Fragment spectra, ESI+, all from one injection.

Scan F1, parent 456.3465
81.0694  10 [C6H9+];
93.0697  5 [C7H9+];
95.0852  33 [C7H11+];
100.1118  12 [C6H14N+];
105.0696  7 [C8H9+];
107.0855  9 [C8H11+];
109.1011  10 [C8H13+];
114.1023  7;
119.0850  5 [C9H11+];
121.1012  8;
123.1170  5;
133.1007  7 [C10H13+];
137.1321  37;
161.0954  7 [C11H13O+];
195.0884  4;
208.0600  7;
236.0554  34;
251.1514  60;
252.1543  8;
299.2364  5 [C21H31O+];
302.1021  10;
324.1721  5;
342.2792  6 [C23H36NO+];
427.2957  27;
440.2428  14;
453.3117  9;
454.3164  5;
456.3470  100 [C29H46NO3+ precursor]
Call: Ion formula probably C29H46NO3+. (p = 0.58). Eluted at 608 s.

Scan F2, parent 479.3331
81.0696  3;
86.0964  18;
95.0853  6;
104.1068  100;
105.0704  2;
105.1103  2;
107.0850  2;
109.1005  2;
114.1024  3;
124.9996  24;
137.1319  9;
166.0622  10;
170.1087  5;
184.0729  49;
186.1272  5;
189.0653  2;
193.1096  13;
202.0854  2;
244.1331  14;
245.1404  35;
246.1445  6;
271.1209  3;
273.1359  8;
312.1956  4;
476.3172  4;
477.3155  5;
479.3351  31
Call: Tentatively the lipid LPC O-16:2 (C24H48NO6P, [M+H]+). The selected precursor is its M+1 isotope peak. (p = 0.62). Eluted at 612 s.

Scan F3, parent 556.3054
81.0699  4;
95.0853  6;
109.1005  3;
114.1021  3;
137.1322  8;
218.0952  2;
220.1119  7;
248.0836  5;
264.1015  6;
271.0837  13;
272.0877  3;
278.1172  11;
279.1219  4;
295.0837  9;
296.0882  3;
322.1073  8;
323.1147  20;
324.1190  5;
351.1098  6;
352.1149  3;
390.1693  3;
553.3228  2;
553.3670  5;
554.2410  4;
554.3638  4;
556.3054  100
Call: Low-mass fragments fit 95.0853 C7H11+, 81.0699 C6H9+. Eluted at 615 s.

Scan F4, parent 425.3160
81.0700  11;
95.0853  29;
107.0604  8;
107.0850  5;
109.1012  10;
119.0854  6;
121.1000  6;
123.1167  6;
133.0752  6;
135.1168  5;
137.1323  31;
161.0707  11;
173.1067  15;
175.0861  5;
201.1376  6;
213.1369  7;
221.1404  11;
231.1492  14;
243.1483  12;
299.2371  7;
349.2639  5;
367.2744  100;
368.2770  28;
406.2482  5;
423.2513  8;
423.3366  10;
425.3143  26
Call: Low-mass fragments fit 135.1168 C10H15+, 119.0854 C9H11+, 109.1012 C8H13+, 95.0853 C7H11+, 81.0700 C6H9+. Tentative formulas, best first: C27H41N2O2+ (score 0.33, explains 85%). Eluted at 622 s.

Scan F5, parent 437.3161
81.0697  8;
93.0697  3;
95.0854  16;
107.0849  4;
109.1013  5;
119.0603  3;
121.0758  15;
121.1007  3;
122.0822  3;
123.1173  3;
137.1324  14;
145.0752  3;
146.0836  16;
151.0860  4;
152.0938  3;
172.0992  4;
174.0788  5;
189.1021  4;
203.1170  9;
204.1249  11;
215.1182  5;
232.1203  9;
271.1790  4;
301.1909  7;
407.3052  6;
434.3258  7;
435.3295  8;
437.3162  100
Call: Neutral losses: CH2O to 407.3052. Low-mass fragments fit 121.0758 C7H9N2+, 109.1013 C8H13+, 95.0854 C7H11+, 93.0697 C7H9+, 81.0697 C6H9+. Tentative formulas, best first: C28H41N2O2+ (score 0.20, explains 90%). Eluted at 628 s.

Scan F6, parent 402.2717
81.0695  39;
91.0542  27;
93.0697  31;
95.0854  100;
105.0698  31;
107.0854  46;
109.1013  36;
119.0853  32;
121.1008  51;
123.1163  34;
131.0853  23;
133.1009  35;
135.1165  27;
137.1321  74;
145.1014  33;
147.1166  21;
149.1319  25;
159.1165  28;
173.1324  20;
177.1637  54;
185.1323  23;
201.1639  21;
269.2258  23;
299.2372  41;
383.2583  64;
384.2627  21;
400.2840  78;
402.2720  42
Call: Ion formula probably C25H37O4+. The selected precursor is its M+1 isotope peak. (p = 0.90). Eluted at 628 s.

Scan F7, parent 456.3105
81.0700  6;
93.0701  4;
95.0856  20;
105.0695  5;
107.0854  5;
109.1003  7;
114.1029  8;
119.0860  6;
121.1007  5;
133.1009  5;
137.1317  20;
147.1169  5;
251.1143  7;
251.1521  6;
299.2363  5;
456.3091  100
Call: Tentative formulas, best first: C28H42NO4+ (score 0.61, explains 100%). If right, neutral C28H41NO4, [M+H]+. Assuming C28H42NO4+: peaks explained: 299.2363 C21H31O+, 147.1169 C11H15+, 133.1009 C10H13+, 119.0860 C9H11+, 109.1003 C8H13+, 107.0854 C8H11+, 105.0695 C8H9+, 95.0856 C7H11+, 93.0701 C7H9+, 81.0700 C6H9+. Eluted at 631 s.

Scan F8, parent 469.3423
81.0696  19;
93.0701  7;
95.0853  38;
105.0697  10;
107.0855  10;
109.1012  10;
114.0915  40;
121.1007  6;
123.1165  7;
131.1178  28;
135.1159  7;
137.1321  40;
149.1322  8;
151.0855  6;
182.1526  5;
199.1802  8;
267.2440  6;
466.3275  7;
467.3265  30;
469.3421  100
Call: Low-mass fragments fit 149.1322 C11H17+, 109.1012 C8H13+, 107.0855 C8H11+, 105.0697 C8H9+, 95.0853 C7H11+, 93.0701 C7H9+, 81.0696 C6H9+. Tentative formulas, best first: C29H45N2O3+ (score 0.34, explains 96%). Eluted at 635 s.

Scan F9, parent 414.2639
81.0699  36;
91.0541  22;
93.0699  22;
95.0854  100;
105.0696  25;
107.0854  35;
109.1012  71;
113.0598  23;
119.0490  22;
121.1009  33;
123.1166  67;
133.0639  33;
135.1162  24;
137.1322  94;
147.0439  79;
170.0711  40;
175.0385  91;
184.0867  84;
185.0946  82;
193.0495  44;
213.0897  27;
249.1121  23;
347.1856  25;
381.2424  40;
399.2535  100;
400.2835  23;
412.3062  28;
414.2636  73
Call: Tentative formulas, best first: C25H36NO4+ (score 0.75, explains 92%). Assuming C25H36NO4+: assigned ions: 249.1121 C14H17O4+, 213.0897 C14H13O2+, 193.0495 C10H9O4+, 185.0946 C13H13O+, 175.0385 C10H7O3+, 147.0439 C9H7O2+, 135.1162 C10H15+, 133.0639 C9H9O+, 119.0490 C8H7O+, 113.0598 C6H9O2+, 109.1012 C8H13+, 107.0854 C8H11+, 105.0696 C8H9+, 95.0854 C7H11+, 93.0699 C7H9+, 91.0541 C7H7+, 81.0699 C6H9+. Eluted at 639 s.

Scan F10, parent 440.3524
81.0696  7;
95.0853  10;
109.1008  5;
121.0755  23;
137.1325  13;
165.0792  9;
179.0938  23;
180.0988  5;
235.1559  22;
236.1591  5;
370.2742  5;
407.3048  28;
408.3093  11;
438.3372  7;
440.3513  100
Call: Low-mass fragments fit 109.1008 C8H13+, 95.0853 C7H11+, 81.0696 C6H9+. Eluted at 647 s.

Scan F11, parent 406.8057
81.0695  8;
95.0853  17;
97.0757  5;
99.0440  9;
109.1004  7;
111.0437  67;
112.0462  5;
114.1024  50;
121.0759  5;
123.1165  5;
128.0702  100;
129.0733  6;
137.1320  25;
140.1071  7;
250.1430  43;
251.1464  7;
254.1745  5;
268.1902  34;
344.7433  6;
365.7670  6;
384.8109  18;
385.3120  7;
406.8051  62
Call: Low-mass fragments fit 95.0853 C7H11+, 81.0695 C6H9+. Eluted at 648 s.

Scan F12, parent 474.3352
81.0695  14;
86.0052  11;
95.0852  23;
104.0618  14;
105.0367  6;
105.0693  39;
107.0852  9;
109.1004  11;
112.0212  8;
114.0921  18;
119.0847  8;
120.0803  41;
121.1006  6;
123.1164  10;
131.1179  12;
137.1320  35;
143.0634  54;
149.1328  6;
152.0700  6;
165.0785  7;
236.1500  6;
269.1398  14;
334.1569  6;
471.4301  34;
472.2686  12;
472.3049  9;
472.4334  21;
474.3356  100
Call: Low-mass fragments fit 149.1328 C11H17+, 114.0921 C6H12NO+, 107.0852 C8H11+, 95.0852 C7H11+, 81.0695 C6H9+. Eluted at 651 s.

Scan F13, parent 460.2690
81.0704  20 [C6H9+];
93.0700  15 [C7H9+];
95.0857  42 [C7H11+];
100.1120  30 [C6H14N+];
105.0701  10 [C8H9+];
107.0854  26 [C8H11+];
109.1007  14 [C8H13+];
114.1023  11;
119.0859  14 [C9H11+];
121.1012  17;
123.1169  13;
133.1016  11 [C10H13+];
137.1324  40;
138.0549  14 [C7H8NO2+];
149.1325  23 [C11H17+];
166.0503  12 [C8H8NO3+];
168.0650  14 [C8H10NO3+];
196.0610  21 [C9H10NO4+];
220.0607  19 [C11H10NO4+];
222.0756  10 [C11H12NO4+];
306.1338  11 [C16H20NO5+];
344.2581  43 [C22H34NO2+];
345.2613  11;
410.2320  18 [C25H32NO4+];
428.2433  100 [C25H34NO5+];
429.2466  23;
442.2591  13 [C26H36NO5+];
460.2696  41 [C26H38NO6+ precursor]
Call: C26H38NO6+; most likely C26H37NO6 as [M+H]+. No structure assigned. (p = 0.83). Eluted at 656 s.

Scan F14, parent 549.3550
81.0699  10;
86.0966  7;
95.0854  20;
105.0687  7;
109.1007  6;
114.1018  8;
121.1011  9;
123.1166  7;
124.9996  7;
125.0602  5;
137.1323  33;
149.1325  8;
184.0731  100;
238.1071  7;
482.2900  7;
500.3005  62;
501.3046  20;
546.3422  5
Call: Low-mass fragments fit 149.1325 C11H17+, 114.1018 C5H12N3+, 95.0854 C7H11+, 86.0966 C5H12N+, 81.0699 C6H9+. Eluted at 657 s.

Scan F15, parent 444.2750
81.0700  13 [C6H9+];
95.0855  40 [C7H11+];
105.0695  7 [C8H9+];
107.0853  8 [C8H11+];
109.1011  9 [C8H13+];
114.1031  9;
119.0850  6 [C9H11+];
121.1010  8;
123.1169  6;
135.1170  7 [C10H15+];
137.1325  43;
145.1010  6 [C11H13+];
154.0681  14;
177.1628  7 [C13H21+];
262.1443  6 [C15H20NO3+];
398.2684  9 [C25H36NO3+];
414.2644  7 [C25H36NO4+];
441.3516  6;
444.2740  100 [C26H38NO5+ precursor]
Call: [M+H]+ of C26H37NO5; a weak lead is CC(C)C1=CC23CCC4C(C)(C(=O)O)CCCC4(C)C2CC1C1C(=O)N(CCO)C(=O)C13 or something close to it. (p = 0.51). Eluted at 660 s.
Candidates for C26H37NO5 [M+H]+, with the chance of each: CC(C)C1=CC23CCC4C(C)(C(=O)O)CCCC4(C)C2CC1C1C(=O)N(CCO)C(=O)C13 (0.35); C=C1C(C)CCCC1(C)CCC(C)=CCC1=C(O)C(NC(C(=O)O)C(C)C)=CC(=O)C1=O (0.06); Ascosetin, CC(=CC(=O)O)C1C(C)=CC2CC(C)CCC2C1(C)C(O)=C1C(=O)NC(CC(C)C)C1=O (0.04); Pyrrolocin B, CC1=CC2CC(C)CCC2C(C)(C(O)=C2C(=O)NC(CO)C2=O)C1C=CC=CCC(C)O (0.03); other (0.52)

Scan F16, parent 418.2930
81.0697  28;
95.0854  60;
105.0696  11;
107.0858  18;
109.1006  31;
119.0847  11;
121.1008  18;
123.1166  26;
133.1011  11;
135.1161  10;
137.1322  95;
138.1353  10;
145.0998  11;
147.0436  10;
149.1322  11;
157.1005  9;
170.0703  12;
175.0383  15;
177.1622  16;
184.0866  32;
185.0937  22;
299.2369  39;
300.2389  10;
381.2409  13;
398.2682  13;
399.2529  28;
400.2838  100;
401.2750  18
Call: Neutral losses: H2O to 400.2838. Low-mass fragments fit 149.1322 C11H17+, 133.1011 C10H13+, 107.0858 C8H11+, 105.0696 C8H9+, 95.0854 C7H11+, 81.0697 C6H9+. Tentative formulas, best first: C23H41NNaO4+ (score 0.11, explains 87%). Eluted at 664 s.

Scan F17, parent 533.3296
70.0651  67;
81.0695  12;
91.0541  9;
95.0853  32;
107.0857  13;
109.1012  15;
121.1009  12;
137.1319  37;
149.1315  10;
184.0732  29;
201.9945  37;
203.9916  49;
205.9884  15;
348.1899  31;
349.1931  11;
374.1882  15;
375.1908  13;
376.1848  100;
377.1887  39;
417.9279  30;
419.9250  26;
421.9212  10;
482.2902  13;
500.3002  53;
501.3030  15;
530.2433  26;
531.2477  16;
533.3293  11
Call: Low-mass fragments fit 109.1012 C8H13+, 107.0857 C8H11+, 95.0853 C7H11+, 91.0541 C7H7+, 81.0695 C6H9+, 70.0651 C4H8N+. Often a marker: 70.0651 (proline immonium); isomers are possible. Eluted at 665 s.

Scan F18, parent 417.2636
81.0697  35 [C6H9+];
91.0542  12 [C7H7+];
93.0696  15 [C7H9+];
95.0854  68 [C7H11+];
105.0698  16 [C8H9+];
107.0854  25 [C8H11+];
109.1010  41 [C8H13+];
119.0854  14 [C9H11+];
121.1011  22;
123.1166  39;
133.1009  14 [C10H13+];
135.1169  12 [C10H15+];
137.1322  100;
143.0850  14 [C11H11+];
149.1323  15 [C11H17+];
157.1010  11 [C12H13+];
163.1478  16 [C12H19+];
177.1634  14 [C13H21+];
299.2365  34 [C21H31O+];
383.2588  19;
397.2372  15;
397.3100  12;
398.2694  13;
399.2530  22 [C25H35O4+];
400.2846  76;
401.2713  33;
415.2476  19;
417.2632  61 [C25H37O5+ precursor]
Call: C25H37O5+; most likely C25H36O5 as [M+H]+. No structure assigned. (p = 0.77). Eluted at 679 s.
Candidates for C25H36O5 [M+H]+, with the chance of each: manoalide, CC(=CCCC1=CCC(C2=CC(=O)OC2O)OC1O)CCC1=C(C)CCCC1(C)C (0.12); CC(=CCCC(C=O)=CCC(O)C1=CC(=O)OC1O)CCC1=C(C)CCCC1(C)C (0.03); other (0.85)

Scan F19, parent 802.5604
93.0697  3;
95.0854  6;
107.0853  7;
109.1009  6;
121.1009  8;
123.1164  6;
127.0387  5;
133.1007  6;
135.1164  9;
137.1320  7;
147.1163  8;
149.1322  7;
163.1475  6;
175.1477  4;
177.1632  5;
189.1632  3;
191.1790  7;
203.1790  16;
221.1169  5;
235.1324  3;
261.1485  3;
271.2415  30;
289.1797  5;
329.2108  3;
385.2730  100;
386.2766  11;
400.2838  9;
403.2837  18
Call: Low-mass fragments fit 149.1322 C11H17+, 135.1164 C10H15+, 109.1009 C8H13+, 107.0853 C8H11+, 95.0854 C7H11+. Eluted at 700 s.

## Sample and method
Source: Dictyonella (sponge)
Material: frozen sponge tissue
Setting: Solomon Islands
Method: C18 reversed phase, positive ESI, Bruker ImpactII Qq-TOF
Extract: dichloromethane-methanol (1:1)
Project: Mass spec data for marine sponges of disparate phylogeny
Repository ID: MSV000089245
